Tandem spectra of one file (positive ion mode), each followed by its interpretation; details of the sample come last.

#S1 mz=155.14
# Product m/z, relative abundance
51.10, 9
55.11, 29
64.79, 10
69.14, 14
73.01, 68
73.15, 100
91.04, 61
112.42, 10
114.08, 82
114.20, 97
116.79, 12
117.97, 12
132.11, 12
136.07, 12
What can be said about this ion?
Tentative composition C10H19O+. This spectrum alone may not be enough to confirm it. Observed at 6.7 min.

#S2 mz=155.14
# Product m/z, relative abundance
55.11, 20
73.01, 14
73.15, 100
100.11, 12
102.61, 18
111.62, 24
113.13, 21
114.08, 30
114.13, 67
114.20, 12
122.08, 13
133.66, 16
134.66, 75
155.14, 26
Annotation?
Tentative composition C10H19O+. This spectrum alone may not be enough to confirm it. Observed at 16.9 min.

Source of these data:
Instrument: Orbitrap ID-X
Run type: pooled QC
Method: Orbitrap ID-X, positive mode, MS2
Project: DOM Interlab-LCMS 2021 - lab13
Keywords: DOM, Interlab study
